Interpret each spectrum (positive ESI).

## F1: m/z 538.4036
109.0974   6.00 | 135.0952   5.71 | 135.1156   6.00 C10H15+ | 139.1480   13.90 C10H19+
142.0260   100.00 C2H9NO4P+ | 147.1161   22.11 C11H15+ | 397.3904   31.32 | 398.3851   13.90
507.2881   5.27 | 538.3993   8.20 C31H57NO4P+ (precursor)
Identity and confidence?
Ion C31H57NO4P+, likely [M+H]+ of C31H56NO4P; structure open. Confidence 0.84. tR 592 s.
Possible structures (probability): C=COP(=O)(OCC)OC1CCC2(C)C(=CCC3C2CCC2(C)C(C(C)CCCC(C)C)CCC32)C1 as [M+NH4]+ (10%) | CCC(CCC(C)C1CCC2C3CC=C4CC(OP(=O)(O)OCCN)CCC4(C)C3CCC12C)C(C)C as [M+H]+ (5%) | something else (85%)

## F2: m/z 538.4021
109.1015   8.02 C8H13+ | 133.1001   8.88 C10H13+ | 142.0263   100.00 C2H9NO4P+ | 149.1313   8.74 C11H17+
161.1360   6.73 | 192.0782   6.30 C7H15NO3P+ | 397.3836   32.96 C29H49+ | 398.3885   10.03
409.3407   6.73 | 535.2693   12.32
What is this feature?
[M+H]+ of C31H56NO4P; a weak lead is CCC(CCC(C)C1CCC2C3CC=C4CC(OP(=O)(O)OCCN)CCC4(C)C3CCC12C)C(C)C or something close to it. Confidence 0.70. tR 593 s.
Possible structures for C31H56NO4P [M+H]+ (probability): CCC(CCC(C)C1CCC2C3CC=C4CC(OP(=O)(O)OCCN)CCC4(C)C3CCC12C)C(C)C (15%) | something else (85%)

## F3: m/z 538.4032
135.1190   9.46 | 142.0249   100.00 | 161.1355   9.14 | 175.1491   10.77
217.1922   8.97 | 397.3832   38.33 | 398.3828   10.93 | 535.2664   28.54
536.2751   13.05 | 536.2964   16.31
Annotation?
The ion is C31H57NO4P+. tR 594 s.

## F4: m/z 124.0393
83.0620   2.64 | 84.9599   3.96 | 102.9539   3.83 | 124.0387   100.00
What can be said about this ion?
Best ion formula, uncertain: C6H6NO2+. tR 595 s.

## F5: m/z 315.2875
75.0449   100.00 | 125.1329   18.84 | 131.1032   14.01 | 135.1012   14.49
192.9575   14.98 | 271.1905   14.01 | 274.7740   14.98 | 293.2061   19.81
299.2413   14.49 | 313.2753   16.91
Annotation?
By mass alone: 135.1012 C6H15O3+, 125.1329 C9H17+, 75.0449 C3H7O2+. Ranked ion formulas (unconfirmed): C19H39O3+, score 0.17. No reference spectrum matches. tR 595 s.

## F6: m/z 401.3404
85.1004   5.92 C6H13+ | 97.1011   5.34 C7H13+ | 137.0593   100.00 C8H9O2+ | 138.0621   5.41
151.0763   4.62 C9H11O2+ | 163.0759   10.39 C10H11O2+ | 177.0904   31.40 C11H13O2+ | 191.1091   17.46
399.2359   9.81 | 401.3388   17.25 C27H45O2+ (precursor)
Which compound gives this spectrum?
Ion C27H45O2+, likely [M+H]+ of C27H44O2; structure open. Likely class: Prenol lipids. Confidence 0.80. tR 598 s.
Possible structures for C27H44O2 [M+H]+ (probability): CC(=CCCC(C)CCCC1(C)CCc2cc(O)cc(C)c2O1)CCCC(C)C (30%) | something else (70%)

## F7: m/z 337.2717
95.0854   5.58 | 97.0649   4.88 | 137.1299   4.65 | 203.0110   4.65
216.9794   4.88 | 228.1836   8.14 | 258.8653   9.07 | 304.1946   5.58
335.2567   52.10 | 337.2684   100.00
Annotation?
By mass alone: 95.0854 C7H11+. Ranked ion formulas (unconfirmed): C21H37O3+, score 0.13. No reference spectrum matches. tR 598 s.

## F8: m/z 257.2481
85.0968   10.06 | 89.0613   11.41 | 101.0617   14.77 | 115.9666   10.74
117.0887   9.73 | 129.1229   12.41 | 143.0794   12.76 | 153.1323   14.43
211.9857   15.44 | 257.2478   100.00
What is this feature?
Best ion formula, uncertain: C16H33O2+. tR 600 s.

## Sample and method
Source: Mus musculus
Acquired on: Bruker impact HD (Q-TOF)
Time: embryonic day 17.5
Material: cecum
Project: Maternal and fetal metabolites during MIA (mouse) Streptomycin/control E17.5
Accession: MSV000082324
